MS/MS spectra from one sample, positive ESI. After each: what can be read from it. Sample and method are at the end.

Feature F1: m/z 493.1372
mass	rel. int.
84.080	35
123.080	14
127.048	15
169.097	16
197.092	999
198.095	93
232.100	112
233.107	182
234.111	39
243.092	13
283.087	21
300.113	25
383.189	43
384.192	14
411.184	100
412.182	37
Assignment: C25H25N4O3S2+; most likely C25H24N4O3S2 as [M+H]+. No structure assigned. Estimated probability 0.84. Eluted at 4.8 min.
Ranked candidates for C25H24N4O3S2 [M+H]+: Leptosin D, CC(C)C12SSC3(C(=O)N1C)C(O)C1(c4c[nH]c5ccccc45)c4ccccc4NC1N3C2=O (0.45); other (0.55)

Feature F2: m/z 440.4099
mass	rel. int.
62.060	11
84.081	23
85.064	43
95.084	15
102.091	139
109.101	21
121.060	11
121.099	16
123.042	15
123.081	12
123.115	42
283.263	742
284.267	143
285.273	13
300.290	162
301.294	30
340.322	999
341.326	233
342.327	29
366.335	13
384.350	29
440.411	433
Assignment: Ion formula probably C27H54NO3+. This scan alone may not settle the call. Eluted at 5.2 min.

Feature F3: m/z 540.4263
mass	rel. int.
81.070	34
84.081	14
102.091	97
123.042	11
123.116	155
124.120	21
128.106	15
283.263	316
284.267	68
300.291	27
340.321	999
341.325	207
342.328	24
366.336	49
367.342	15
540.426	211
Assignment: The ion is C31H58NO6+. Eluted at 5.3 min.

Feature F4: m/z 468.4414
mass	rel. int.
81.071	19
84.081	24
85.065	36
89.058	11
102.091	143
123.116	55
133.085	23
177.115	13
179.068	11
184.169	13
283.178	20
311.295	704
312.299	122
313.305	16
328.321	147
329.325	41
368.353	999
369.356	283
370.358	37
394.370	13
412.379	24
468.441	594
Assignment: The ion is C29H58NO3+. Eluted at 5.5 min.

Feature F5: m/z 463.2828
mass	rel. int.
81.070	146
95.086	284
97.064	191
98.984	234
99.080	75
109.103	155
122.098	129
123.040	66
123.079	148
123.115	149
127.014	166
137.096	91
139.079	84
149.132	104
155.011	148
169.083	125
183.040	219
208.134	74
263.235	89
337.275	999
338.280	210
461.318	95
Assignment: C23H44O7P+; most likely C23H43O7P as [M+H]+. No structure assigned. Eluted at 5.6 min.

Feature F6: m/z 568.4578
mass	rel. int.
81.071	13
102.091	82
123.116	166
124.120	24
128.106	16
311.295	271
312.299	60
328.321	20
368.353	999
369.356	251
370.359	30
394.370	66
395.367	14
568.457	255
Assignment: Ion formula probably C33H62NO6+. Eluted at 5.6 min.

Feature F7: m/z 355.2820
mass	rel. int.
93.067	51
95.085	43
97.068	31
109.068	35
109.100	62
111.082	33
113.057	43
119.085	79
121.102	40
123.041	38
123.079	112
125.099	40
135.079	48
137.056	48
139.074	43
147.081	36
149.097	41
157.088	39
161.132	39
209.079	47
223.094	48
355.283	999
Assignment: By mass alone: 119.085 C9H11+, 95.085 C7H11+. Eluted at 5.7 min.

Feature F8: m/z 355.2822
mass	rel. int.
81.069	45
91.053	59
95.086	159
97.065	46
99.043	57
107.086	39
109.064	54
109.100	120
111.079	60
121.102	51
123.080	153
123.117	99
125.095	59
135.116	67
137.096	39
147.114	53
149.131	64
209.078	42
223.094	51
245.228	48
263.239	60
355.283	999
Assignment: By mass alone: 135.116 C10H15+, 123.117 C9H15+, 109.064 C7H9O+. Eluted at 5.8 min.

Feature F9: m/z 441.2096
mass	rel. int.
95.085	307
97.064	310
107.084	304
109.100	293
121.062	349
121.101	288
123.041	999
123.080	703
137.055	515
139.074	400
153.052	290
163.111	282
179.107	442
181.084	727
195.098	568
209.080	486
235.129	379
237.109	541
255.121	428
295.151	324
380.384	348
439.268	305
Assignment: C20H34NaO9+; most likely C20H34O9 as [M+Na]+. No structure assigned. This scan alone may not settle the call. Estimated probability 0.74. Eluted at 6.0 min.

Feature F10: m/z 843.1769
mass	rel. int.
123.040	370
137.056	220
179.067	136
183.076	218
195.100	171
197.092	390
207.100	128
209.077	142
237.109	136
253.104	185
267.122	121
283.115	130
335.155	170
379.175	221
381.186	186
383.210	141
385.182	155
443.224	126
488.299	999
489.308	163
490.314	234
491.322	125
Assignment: No confident match or formula. Eluted at 6.0 min.

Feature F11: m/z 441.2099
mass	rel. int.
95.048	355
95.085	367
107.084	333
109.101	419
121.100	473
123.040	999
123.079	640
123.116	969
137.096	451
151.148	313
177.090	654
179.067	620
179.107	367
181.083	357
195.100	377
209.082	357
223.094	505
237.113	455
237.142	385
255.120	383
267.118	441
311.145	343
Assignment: Ion formula probably C20H34NaO9+. This scan alone may not settle the call. Estimated probability 0.78. Eluted at 6.1 min.

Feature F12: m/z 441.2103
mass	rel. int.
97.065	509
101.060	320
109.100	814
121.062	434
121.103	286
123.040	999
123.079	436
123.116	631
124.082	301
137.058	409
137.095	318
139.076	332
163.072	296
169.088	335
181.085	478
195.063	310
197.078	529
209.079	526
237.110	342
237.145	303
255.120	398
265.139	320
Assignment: C20H34NaO9+; most likely C20H34O9 as [M+Na]+. No structure assigned. This scan alone may not settle the call. Estimated probability 0.79. Eluted at 6.2 min.

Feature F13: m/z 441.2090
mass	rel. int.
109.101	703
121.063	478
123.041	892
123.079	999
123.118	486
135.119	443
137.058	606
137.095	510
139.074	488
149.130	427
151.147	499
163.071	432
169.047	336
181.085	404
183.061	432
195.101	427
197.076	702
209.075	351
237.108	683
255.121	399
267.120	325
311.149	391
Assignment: C20H34NaO9+; most likely C20H34O9 as [M+Na]+. No structure assigned. This scan alone may not settle the call. Estimated probability 0.78. Eluted at 6.2 min.

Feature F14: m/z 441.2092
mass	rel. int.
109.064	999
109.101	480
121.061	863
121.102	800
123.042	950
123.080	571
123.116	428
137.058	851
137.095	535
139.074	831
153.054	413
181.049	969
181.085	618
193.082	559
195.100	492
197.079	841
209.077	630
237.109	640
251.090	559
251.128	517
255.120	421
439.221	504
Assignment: Ion formula probably C20H34NaO9+. Estimated probability 0.59. Eluted at 6.2 min.

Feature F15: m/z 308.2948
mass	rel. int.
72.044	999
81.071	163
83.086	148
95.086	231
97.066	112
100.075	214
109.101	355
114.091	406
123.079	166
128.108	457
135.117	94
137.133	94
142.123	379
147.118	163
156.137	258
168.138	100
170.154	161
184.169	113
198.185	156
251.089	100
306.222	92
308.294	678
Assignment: Tentatively the lipid FA 18:2 amide of dimethylamine (C20H37NO, [M+H]+). Estimated probability 0.54. Eluted at 6.3 min.

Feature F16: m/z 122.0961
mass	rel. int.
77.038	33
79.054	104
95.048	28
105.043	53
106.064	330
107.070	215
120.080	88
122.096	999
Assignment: C8H12N+; most likely C8H11N as [M+H]+. No structure assigned. Estimated probability 0.89. Eluted at 6.4 min.
Ranked candidates for C8H11N [M+H]+: 2,4,6-Trimethylpyridine, Cc1cc(C)nc(C)c1 (0.21); 3,5-Xylidine, Cc1cc(C)cc(N)c1 (0.04); 2,3-Xylidine, Cc1cccc(N)c1C (0.03); 2,4-Dimethylaniline, Cc1ccc(N)c(C)c1 (0.03); other (0.69)

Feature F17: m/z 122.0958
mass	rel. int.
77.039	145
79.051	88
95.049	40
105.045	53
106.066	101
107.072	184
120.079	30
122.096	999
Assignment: C8H12N+; most likely C8H11N as [M+H]+. No structure assigned. Estimated probability 0.88. Eluted at 6.5 min.
Ranked candidates for C8H11N [M+H]+: 2,4,6-Trimethylpyridine, Cc1cc(C)nc(C)c1 (0.21); 3,5-Xylidine, Cc1cc(C)cc(N)c1 (0.04); 2,3-Xylidine, Cc1cccc(N)c1C (0.03); 2,4-Dimethylaniline, Cc1ccc(N)c(C)c1 (0.03); other (0.69)

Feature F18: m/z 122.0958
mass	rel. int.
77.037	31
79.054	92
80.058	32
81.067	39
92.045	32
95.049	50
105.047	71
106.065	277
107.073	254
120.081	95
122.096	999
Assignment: C8H12N+; most likely C8H11N as [M+H]+. No structure assigned. Estimated probability 0.89. Eluted at 6.5 min.
Ranked candidates for C8H11N [M+H]+: 2,4,6-Trimethylpyridine, Cc1cc(C)nc(C)c1 (0.21); 3,5-Xylidine, Cc1cc(C)cc(N)c1 (0.04); 2,3-Xylidine, Cc1cccc(N)c1C (0.03); 2,4-Dimethylaniline, Cc1ccc(N)c(C)c1 (0.03); other (0.69)

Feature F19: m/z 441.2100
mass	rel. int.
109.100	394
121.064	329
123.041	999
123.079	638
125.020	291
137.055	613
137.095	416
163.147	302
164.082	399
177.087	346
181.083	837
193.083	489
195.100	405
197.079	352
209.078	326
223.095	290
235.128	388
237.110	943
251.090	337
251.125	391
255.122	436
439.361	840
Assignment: C20H34NaO9+; most likely C20H34O9 as [M+Na]+. No structure assigned. This scan alone may not settle the call. Estimated probability 0.81. Eluted at 6.5 min.

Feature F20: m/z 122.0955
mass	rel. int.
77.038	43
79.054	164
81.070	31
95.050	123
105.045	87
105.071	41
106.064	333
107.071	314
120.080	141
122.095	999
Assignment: C8H12N+; most likely C8H11N as [M+H]+. No structure assigned. Eluted at 6.5 min.

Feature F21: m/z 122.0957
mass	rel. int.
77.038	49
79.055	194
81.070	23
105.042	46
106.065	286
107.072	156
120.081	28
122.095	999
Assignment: C8H12N+; most likely C8H11N as [M+H]+. No structure assigned. Estimated probability 0.89. Eluted at 6.6 min.
Ranked candidates for C8H11N [M+H]+: 2,4,6-Trimethylpyridine, Cc1cc(C)nc(C)c1 (0.21); 3,5-Xylidine, Cc1cc(C)cc(N)c1 (0.04); 2,3-Xylidine, Cc1cccc(N)c1C (0.03); 2,4-Dimethylaniline, Cc1ccc(N)c(C)c1 (0.03); other (0.69)

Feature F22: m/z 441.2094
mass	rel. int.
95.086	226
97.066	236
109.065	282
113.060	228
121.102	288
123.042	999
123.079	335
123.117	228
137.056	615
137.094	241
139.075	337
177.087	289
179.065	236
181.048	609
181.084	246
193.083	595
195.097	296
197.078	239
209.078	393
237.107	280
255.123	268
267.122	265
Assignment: Ion formula probably C20H34NaO9+. Estimated probability 0.59. Eluted at 6.6 min.

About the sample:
Organism: Pseudogymnoascus pannorum
Instrument: impact HD
Preparation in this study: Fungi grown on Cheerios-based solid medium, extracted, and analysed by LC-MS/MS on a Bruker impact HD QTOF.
This injection: material: fungal culture extract; medium: Cheerios-based medium
Dataset: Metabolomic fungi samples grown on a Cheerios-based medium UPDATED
